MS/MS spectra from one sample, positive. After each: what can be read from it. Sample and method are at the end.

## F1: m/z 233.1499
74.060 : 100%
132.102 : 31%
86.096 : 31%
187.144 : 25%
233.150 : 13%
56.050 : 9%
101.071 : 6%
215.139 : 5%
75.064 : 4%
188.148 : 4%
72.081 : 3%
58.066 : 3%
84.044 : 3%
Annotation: Likely formula C10H20N2O4 ([M+H]+, ion C10H21N2O4+). Class: Carboxylic acids and derivatives. tR 36 s.
Ranked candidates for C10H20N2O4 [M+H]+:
  0.30 Threonylleucine, CC(C)CC(NC(=O)C(N)C(C)O)C(=O)O
  0.10 Thr-Ile, CCC(C)C(NC(=O)C(N)C(C)O)C(=O)O
  0.60 something else
Peak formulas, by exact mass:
  233.150: C10H21N2O4+ (precursor)
  215.139: C10H19N2O3+ (loss of H2O)
  187.144: C9H19N2O2+ (loss of CH2O2)
  132.102: C6H14NO2+
  101.071: C4H9N2O+
  86.096: C5H12N+
  74.060: C3H8NO+
  56.050: C3H6N+

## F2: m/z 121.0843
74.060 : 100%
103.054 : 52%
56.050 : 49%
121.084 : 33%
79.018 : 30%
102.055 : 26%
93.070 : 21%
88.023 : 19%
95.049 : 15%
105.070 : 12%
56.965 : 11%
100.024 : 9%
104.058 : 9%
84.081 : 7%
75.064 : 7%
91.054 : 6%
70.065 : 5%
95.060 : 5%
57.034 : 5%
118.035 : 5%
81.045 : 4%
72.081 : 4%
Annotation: Best ion formula, uncertain: C8H10N+. What was isolated is the M+1 isotope of that ion. tR 41 s.

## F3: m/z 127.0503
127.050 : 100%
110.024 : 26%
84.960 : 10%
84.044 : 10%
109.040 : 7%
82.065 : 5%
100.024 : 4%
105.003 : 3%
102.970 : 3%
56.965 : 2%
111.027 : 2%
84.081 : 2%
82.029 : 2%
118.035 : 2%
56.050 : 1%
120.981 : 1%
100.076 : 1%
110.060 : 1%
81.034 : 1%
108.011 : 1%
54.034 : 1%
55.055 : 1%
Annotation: [M+H]+ of C5H6N2O2, probably Thymine, Cc1cnc(O)nc1O. Class: Diazines. tR 31 s.
Ranked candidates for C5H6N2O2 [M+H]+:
  0.87 Thymine, Cc1cnc(O)nc1O
  0.13 something else
Peak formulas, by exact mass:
  127.050: C5H7N2O2+ (precursor)
  110.024: C5H4NO2+ (loss of NH3)
  109.040: C5H5N2O+ (loss of H2O)
  84.044: C4H6NO+ (loss of HNCO)
  82.029: C4H4NO+ (loss of CH3NO)
  56.050: C3H6N+ (loss of C2HNO2)

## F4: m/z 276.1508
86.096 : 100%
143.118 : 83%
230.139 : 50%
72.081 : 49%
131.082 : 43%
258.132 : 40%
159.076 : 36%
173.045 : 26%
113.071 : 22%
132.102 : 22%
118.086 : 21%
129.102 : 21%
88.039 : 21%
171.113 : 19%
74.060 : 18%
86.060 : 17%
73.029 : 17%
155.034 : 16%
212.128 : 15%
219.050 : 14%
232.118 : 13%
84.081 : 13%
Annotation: Low-mass fragments fit 113.071 C5H9N2O+, 86.096 C5H12N+, 84.081 C5H10N+, 74.060 C3H8NO+, 73.029 C3H5O2+, 72.081 C4H10N+. Often a marker: 86.096 (leucine or isoleucine immonium); isomers are possible. Formula: undetermined. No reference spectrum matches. tR 29 s.

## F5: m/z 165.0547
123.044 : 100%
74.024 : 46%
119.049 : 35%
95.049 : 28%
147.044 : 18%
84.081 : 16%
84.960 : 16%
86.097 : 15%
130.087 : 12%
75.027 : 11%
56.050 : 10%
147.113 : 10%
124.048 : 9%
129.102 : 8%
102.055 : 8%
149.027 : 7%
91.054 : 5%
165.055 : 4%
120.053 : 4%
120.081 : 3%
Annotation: Mass differences fit H2O to 147.044, C2H2O to 123.044, CH2O2 to 119.049. Low-mass fragments fit 102.055 C4H8NO2+, 91.054 C7H7+, 86.097 C5H12N+, 56.050 C3H6N+. Often a marker: 86.097 (leucine or isoleucine immonium); isomers are possible. Formula: undetermined. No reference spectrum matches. tR 25 s.

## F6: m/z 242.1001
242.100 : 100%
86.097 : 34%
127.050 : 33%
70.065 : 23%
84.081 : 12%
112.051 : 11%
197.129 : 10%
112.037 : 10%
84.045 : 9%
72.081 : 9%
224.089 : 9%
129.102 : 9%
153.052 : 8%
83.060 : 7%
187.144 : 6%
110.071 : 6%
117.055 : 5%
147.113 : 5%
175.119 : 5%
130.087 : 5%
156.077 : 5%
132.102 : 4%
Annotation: [M+Na]+ of C9H17NO5, probably pantothenic acid, CC(C)(CO)C(O)C(=O)NCCC(=O)O. tR 36 s.
Ranked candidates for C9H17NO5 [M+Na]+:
  0.79 pantothenic acid, CC(C)(CO)C(O)C(=O)NCCC(=O)O
  0.21 something else
Peak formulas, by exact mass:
  242.100: C9H17NNaO5+ (precursor)
  224.089: C9H15NNaO4+ (loss of H2O)
  153.052: C6H10NaO3+ (loss of C3H7NO2)
  132.102: C6H14NO2+
  130.087: C6H12NO2+
  117.055: C5H9O3+
  112.037: C3H7NNaO2+
  86.097: C5H12N+
  84.081: C5H10N+
  84.045: C4H6NO+
  72.081: C4H10N+
  70.065: C4H8N+

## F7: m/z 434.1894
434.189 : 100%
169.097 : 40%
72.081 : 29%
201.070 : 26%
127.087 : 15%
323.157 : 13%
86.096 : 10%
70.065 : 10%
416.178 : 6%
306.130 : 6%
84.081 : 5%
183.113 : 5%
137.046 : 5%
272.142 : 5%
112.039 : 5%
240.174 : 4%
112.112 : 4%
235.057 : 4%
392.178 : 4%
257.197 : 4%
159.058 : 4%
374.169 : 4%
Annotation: Likely formula C17H31N5O4S2 ([M+H]+, ion C17H32N5O4S2+). This scan alone may not settle the call. tR 31 s.
Peak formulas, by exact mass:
  434.189: C17H32N5O4S2+ (precursor)
  416.178: C17H30N5O3S2+ (loss of H2O)
  392.178: C15H30N5O3S2+ (loss of C2H2O)
  374.169: C15H28N5O2S2+ (loss of C2H4O2)
  323.157: C12H27N4O2S2+
  306.130: C12H24N3O2S2+
  272.142: C12H22N3O2S+
  257.197: C12H25N4O2+
  183.113: C9H15N2O2+
  169.097: C8H13N2O2+
  159.058: C6H11N2OS+
  127.087: C6H11N2O+
  112.112: C7H14N+
  112.039: C5H6NO2+
  86.096: C5H12N+
  84.081: C5H10N+
  72.081: C4H10N+
  70.065: C4H8N+

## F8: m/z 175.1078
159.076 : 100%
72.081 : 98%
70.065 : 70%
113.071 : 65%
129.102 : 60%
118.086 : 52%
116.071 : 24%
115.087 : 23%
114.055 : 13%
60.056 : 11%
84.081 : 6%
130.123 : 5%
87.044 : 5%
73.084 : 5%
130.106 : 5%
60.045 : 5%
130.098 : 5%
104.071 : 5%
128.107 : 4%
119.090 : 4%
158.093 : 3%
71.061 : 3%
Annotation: [M+H]+ of C7H14N2O3; a weak lead is Gly-Val, CC(C)C(NC(=O)CN)C(=O)O or something close to it. Class: Carboxylic acids and derivatives. tR 27 s.
Ranked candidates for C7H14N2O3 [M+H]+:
  0.45 Gly-Val, CC(C)C(NC(=O)CN)C(=O)O
  0.55 something else
Peak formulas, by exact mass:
  159.076: C6H11N2O3+ (loss of CH4)
  129.102: C6H13N2O+ (loss of CH2O2)
  118.086: C5H12NO2+ (loss of C2H3NO)
  116.071: C5H10NO2+ (loss of C2H5NO)
  115.087: C5H11N2O+ (loss of C2H4O2)
  114.055: C5H8NO2+ (loss of C2H7NO)
  113.071: C5H9N2O+ (loss of C2H6O2)
  104.071: C4H10NO2+ (loss of C3H5NO)
  87.044: C4H7O2+ (loss of C3H8N2O)
  84.081: C5H10N+ (loss of C2H5NO3)
  72.081: C4H10N+
  70.065: C4H8N+
  60.045: C2H6NO+

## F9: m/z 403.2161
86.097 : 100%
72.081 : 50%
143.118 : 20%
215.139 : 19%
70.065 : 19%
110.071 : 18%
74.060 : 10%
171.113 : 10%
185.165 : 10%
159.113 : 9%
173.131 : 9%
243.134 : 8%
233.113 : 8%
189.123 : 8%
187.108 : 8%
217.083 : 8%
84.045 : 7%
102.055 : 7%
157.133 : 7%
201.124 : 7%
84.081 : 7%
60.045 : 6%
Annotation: Low-mass fragments fit 102.055 C4H8NO2+, 86.097 C5H12N+, 84.081 C5H10N+, 84.045 C4H6NO+, 74.060 C3H8NO+, 72.081 C4H10N+, 70.065 C4H8N+, 60.045 C2H6NO+. Often a marker: 86.097 (leucine or isoleucine immonium), 70.065 (proline immonium); isomers are possible. Formula: undetermined. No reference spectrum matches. tR 41 s.

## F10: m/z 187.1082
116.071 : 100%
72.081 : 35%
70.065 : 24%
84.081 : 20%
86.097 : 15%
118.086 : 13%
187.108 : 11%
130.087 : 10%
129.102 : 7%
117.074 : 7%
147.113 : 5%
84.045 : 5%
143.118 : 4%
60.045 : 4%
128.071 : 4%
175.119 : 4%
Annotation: Likely Alanyl-proline, CC(N)C(=O)N1CCCC1C(=O)O or a close isomer (C8H14N2O3, [M+H]+). Class: Carboxylic acids and derivatives. tR 24 s.
Ranked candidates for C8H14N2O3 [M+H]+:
  0.72 Alanyl-proline, CC(N)C(=O)N1CCCC1C(=O)O
  0.28 something else
Peak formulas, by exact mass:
  187.108: C8H15N2O3+ (precursor)
  143.118: C7H15N2O+ (loss of CO2)
  130.087: C6H12NO2+ (loss of C2H3NO)
  129.102: C6H13N2O+ (loss of C2H2O2)
  118.086: C5H12NO2+ (loss of C3H3NO)
  116.071: C5H10NO2+ (loss of C3H5NO)
  86.097: C5H12N+
  84.081: C5H10N+
  84.045: C4H6NO+
  72.081: C4H10N+
  70.065: C4H8N+

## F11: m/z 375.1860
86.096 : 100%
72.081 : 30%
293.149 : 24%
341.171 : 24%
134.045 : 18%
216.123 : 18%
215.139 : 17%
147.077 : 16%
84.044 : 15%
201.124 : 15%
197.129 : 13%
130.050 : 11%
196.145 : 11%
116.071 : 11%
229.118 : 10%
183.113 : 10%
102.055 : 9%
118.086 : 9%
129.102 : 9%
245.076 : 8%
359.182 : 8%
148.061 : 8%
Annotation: Best ion formula, uncertain: C15H27N4O7+. tR 32 s.
Peak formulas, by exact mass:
  245.076: C9H13N2O6+
  229.118: C10H17N2O4+
  216.123: C10H18NO4+
  215.139: C10H19N2O3+
  201.124: C9H17N2O3+
  197.129: C10H17N2O2+
  196.145: C10H18N3O+
  183.113: C9H15N2O2+
  148.061: C5H10NO4+
  147.077: C5H11N2O3+
  134.045: C4H8NO4+
  130.050: C5H8NO3+
  129.102: C6H13N2O+
  118.086: C5H12NO2+
  116.071: C5H10NO2+
  102.055: C4H8NO2+
  86.096: C5H12N+
  84.044: C4H6NO+
  72.081: C4H10N+

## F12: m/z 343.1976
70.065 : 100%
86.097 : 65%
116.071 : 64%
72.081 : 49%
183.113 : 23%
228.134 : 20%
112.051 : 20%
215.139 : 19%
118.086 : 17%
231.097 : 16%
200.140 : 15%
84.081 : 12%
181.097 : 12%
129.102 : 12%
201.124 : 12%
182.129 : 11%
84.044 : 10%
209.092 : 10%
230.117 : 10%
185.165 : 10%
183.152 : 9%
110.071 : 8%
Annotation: [M+H]+ of C15H26N4O5; a weak lead is Leu-Asn-Pro, CC(C)CC(N)C(=O)NC(CC(N)=O)C(=O)N1CCCC1C(=O)O or something close to it. tR 40 s.
Ranked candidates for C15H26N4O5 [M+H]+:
  0.12 Leu-Asn-Pro, CC(C)CC(N)C(=O)NC(CC(N)=O)C(=O)N1CCCC1C(=O)O
  0.06 Ile-Asn-Pro, CCC(C)C(N)C(=O)NC(CC(N)=O)C(=O)N1CCCC1C(=O)O
  0.82 something else
Peak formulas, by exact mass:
  231.097: C9H15N2O5+
  230.117: C14H16NO2+
  228.134: C10H18N3O3+
  215.139: C10H19N2O3+
  209.092: C10H13N2O3+
  201.124: C9H17N2O3+
  200.140: C9H18N3O2+
  185.165: C10H21N2O+
  183.113: C9H15N2O2+
  182.129: C9H16N3O+
  181.097: C9H13N2O2+
  129.102: C6H13N2O+
  118.086: C5H12NO2+
  116.071: C5H10NO2+
  112.051: C4H6N3O+
  110.071: C5H8N3+
  86.097: C5H12N+
  84.081: C5H10N+
  84.044: C4H6NO+
  72.081: C4H10N+
  70.065: C4H8N+

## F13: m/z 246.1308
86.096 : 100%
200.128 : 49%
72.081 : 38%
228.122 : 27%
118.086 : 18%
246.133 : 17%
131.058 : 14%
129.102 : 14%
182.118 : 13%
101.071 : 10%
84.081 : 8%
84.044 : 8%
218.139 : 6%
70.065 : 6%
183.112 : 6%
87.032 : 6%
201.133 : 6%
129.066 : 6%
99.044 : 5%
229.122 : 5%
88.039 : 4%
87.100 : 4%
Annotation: Likely formula C11H19NO5 ([M+H]+, ion C11H20NO5+). tR 29 s.
Peak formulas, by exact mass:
  246.133: C11H20NO5+ (precursor)
  228.122: C11H18NO4+ (loss of H2O)
  218.139: C10H20NO4+ (loss of CO)
  200.128: C10H18NO3+ (loss of CH2O2)
  182.118: C10H16NO2+ (loss of CH2O2 + H2O)
  118.086: C5H12NO2+
  99.044: C5H7O2+
  88.039: C3H6NO2+
  86.096: C5H12N+
  84.081: C5H10N+
  84.044: C4H6NO+
  72.081: C4H10N+
  70.065: C4H8N+

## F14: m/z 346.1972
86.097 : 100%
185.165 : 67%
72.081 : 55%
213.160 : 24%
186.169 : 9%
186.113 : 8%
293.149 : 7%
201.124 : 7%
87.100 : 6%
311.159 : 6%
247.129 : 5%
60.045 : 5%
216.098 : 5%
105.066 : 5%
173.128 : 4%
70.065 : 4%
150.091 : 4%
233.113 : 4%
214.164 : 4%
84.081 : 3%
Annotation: Likely formula C15H27N3O6 ([M+H]+, ion C15H28N3O6+). Class: Polypeptides. tR 41 s.
Ranked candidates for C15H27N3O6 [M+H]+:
  0.11 Val-Leu-Asp, CC(C)CC(NC(=O)C(N)C(C)C)C(=O)NC(CC(=O)O)C(=O)O
  0.05 Val-Ile-Asp, CCC(C)C(NC(=O)C(N)C(C)C)C(=O)NC(CC(=O)O)C(=O)O
  0.03 Leu-Val-Asp, CC(C)CC(N)C(=O)NC(C(=O)NC(CC(=O)O)C(=O)O)C(C)C
  0.81 something else
Peak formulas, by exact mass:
  311.159: C15H23N2O5+ (loss of H2O + NH3)
  293.149: C15H21N2O4+ (loss of 2 H2O + NH3)
  247.129: C10H19N2O5+ (loss of C5H9NO)
  216.098: C8H14N3O4+
  213.160: C11H21N2O2+
  201.124: C9H17N2O3+
  186.113: C9H16NO3+
  185.165: C10H21N2O+
  173.128: C8H17N2O2+
  105.066: C3H9N2O2+
  86.097: C5H12N+
  72.081: C4H10N+
  60.045: C2H6NO+

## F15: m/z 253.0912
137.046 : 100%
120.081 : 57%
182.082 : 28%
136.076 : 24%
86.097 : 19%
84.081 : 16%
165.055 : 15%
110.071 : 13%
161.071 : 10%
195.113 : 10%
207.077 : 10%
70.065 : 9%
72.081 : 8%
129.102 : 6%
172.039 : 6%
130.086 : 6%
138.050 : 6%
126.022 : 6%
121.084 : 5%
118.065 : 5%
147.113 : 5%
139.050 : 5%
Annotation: [M+H]+ of C10H12N4O4, probably Deoxyinosine, O=c1[nH]cnc2c1ncn2C1CC(O)C(CO)O1. Class: Purine nucleosides. tR 32 s.
Ranked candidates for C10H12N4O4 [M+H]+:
  0.72 Deoxyinosine, O=c1[nH]cnc2c1ncn2C1CC(O)C(CO)O1
  0.28 something else
Peak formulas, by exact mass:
  182.082: C9H12NO3+ (loss of CHN3O)
  161.071: C9H9N2O+ (loss of CH4N2O3)
  137.046: C5H5N4O+ (*n1cnc2c(=O)[nH]cnc21)
  136.076: C8H10NO+
  120.081: C8H10N+
  118.065: C8H8N+
  110.071: C5H8N3+
  84.081: C5H10N+
  72.081: C4H10N+
  70.065: C4H8N+

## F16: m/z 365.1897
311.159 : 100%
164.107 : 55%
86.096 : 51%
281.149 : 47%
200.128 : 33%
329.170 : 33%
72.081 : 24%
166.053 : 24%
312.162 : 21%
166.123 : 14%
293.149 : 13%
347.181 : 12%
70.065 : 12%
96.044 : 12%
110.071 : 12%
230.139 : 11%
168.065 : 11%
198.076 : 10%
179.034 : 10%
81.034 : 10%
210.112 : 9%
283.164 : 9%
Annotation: Likely formula C15H28N2O8 ([M+H]+, ion C15H29N2O8+). tR 30 s.
Peak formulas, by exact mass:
  347.181: C15H27N2O7+ (loss of H2O)
  329.170: C15H25N2O6+ (loss of 2 H2O)
  311.159: C15H23N2O5+ (loss of 3 H2O)
  293.149: C15H21N2O4+ (loss of H8O4)
  283.164: C14H23N2O4+ (loss of CH6O4)
  281.149: C14H21N2O4+ (loss of CH8O4)
  230.139: C11H20NO4+
  200.128: C10H18NO3+
  198.076: C9H12NO4+
  179.034: C9H7O4+
  168.065: C8H10NO3+
  166.123: C10H16NO+
  164.107: C10H14NO+
  96.044: C5H6NO+
  86.096: C5H12N+
  81.034: C5H5O+
  72.081: C4H10N+
  70.065: C4H8N+

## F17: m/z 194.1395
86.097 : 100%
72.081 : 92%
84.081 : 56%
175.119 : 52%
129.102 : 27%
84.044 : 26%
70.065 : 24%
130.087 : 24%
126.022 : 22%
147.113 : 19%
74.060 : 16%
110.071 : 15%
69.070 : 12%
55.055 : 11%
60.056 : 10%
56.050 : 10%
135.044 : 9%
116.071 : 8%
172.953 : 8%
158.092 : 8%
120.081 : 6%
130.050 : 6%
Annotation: Low-mass fragments fit 86.097 C5H12N+, 74.060 C3H8NO+, 72.081 C4H10N+. Often a marker: 86.097 (leucine or isoleucine immonium); isomers are possible. Ranked ion formulas (unconfirmed): C8H20NO4+ 0.31. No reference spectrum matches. tR 28 s.

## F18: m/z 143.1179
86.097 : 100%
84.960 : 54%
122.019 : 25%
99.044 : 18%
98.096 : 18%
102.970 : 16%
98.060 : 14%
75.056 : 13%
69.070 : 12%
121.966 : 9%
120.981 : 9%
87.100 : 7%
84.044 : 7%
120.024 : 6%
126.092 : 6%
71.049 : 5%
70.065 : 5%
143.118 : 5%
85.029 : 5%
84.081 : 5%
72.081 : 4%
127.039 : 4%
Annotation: Best ion formula, uncertain: C7H15N2O+. tR 39 s.
Peak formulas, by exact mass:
  143.118: C7H15N2O+ (precursor)
  126.092: C7H12NO+ (loss of NH3)
  98.096: C6H12N+ (loss of CH3NO)
  98.060: C5H8NO+ (loss of C2H7N)
  86.097: C5H12N+ (loss of C2H3NO)
  84.081: C5H10N+ (loss of C2H5NO)
  84.044: C4H6NO+ (loss of C3H9N)
  75.056: C2H7N2O+ (loss of C5H8)
  72.081: C4H10N+ (loss of C3H5NO)
  71.049: C4H7O+ (loss of C3H8N2)
  70.065: C4H8N+ (loss of C3H7NO)
  69.070: C5H9+ (loss of C2H6N2O)

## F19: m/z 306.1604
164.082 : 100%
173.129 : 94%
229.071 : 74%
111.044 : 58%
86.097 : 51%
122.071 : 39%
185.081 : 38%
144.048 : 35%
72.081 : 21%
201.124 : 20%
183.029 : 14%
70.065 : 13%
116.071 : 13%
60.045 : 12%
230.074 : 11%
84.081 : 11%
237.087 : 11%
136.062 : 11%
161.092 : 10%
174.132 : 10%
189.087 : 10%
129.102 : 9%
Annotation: Low-mass fragments fit 116.071 C5H10NO2+, 86.097 C5H12N+, 84.081 C5H10N+, 72.081 C4H10N+, 70.065 C4H8N+, 60.045 C2H6NO+. Often a marker: 86.097 (leucine or isoleucine immonium); isomers are possible. Formula: undetermined. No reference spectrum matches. tR 31 s.

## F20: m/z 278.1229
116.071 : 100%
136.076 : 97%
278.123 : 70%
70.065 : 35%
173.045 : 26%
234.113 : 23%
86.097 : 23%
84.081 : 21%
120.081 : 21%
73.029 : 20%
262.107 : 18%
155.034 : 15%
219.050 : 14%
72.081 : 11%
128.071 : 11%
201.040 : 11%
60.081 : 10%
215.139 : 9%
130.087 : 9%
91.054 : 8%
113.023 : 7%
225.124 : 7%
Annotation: Best ion formula, uncertain: C11H20NO7+. tR 39 s.
Peak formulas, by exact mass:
  278.123: C11H20NO7+ (precursor)
  219.050: C8H11O7+ (loss of C3H9N)
  201.040: C8H9O6+ (loss of C3H11NO)
  173.045: C7H9O5+
  136.076: C8H10NO+
  130.087: C6H12NO2+
  128.071: C6H10NO2+
  120.081: C8H10N+
  116.071: C5H10NO2+
  113.023: C5H5O3+
  91.054: C7H7+
  86.097: C5H12N+
  84.081: C5H10N+
  73.029: C3H5O2+
  72.081: C4H10N+
  70.065: C4H8N+
  60.081: C3H10N+

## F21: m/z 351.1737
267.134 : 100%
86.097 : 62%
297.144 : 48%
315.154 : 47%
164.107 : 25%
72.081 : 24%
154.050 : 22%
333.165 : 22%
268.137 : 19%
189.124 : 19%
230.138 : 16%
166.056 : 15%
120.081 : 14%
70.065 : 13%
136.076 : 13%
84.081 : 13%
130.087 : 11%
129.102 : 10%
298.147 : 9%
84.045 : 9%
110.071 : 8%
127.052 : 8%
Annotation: Likely formula C14H26N2O8 ([M+H]+, ion C14H27N2O8+). This scan alone may not settle the call. tR 31 s.
Peak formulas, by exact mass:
  333.165: C14H25N2O7+ (loss of H2O)
  315.154: C14H23N2O6+ (loss of 2 H2O)
  297.144: C14H21N2O5+ (loss of 3 H2O)
  267.134: C13H19N2O4+ (loss of CH8O4)
  230.138: C11H20NO4+
  189.124: C8H17N2O3+
  164.107: C10H14NO+
  154.050: C7H8NO3+
  136.076: C8H10NO+
  130.087: C6H12NO2+
  129.102: C6H13N2O+
  120.081: C8H10N+
  86.097: C5H12N+
  84.081: C5H10N+
  84.045: C4H6NO+
  72.081: C4H10N+
  70.065: C4H8N+

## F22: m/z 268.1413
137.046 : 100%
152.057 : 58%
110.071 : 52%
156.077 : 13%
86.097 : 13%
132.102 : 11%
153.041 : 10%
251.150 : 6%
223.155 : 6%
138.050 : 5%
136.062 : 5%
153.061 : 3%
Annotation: Likely formula C11H17N5O3 ([M+H]+, ion C11H18N5O3+). This scan alone may not settle the call. tR 27 s.
Peak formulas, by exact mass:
  156.077: C6H10N3O2+
  153.041: C5H5N4O2+
  152.057: C5H6N5O+
  137.046: C5H5N4O+
  136.062: C5H6N5+
  132.102: C6H14NO2+
  110.071: C5H8N3+
  86.097: C5H12N+

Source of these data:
Organism or sample type: Mus musculus
Instrument: Q-Exactive
Preparation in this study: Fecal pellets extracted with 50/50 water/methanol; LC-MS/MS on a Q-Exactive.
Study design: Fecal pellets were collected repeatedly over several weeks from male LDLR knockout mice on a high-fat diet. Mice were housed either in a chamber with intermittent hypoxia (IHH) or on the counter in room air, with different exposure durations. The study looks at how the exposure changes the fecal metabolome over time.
Sample metadata: dose: 8 weeks; latitude and longitude as deposited: 32.84 N, 117.26 W; genotype: LDLR knockout; material: feces; cage: 2; time: collection 14; treatment: intermittent hypoxia (IHH); extract: 50/50 water/methanol; medium: high-fat diet; setting: In chamber
Data set: Mouse Fecal Metabolites
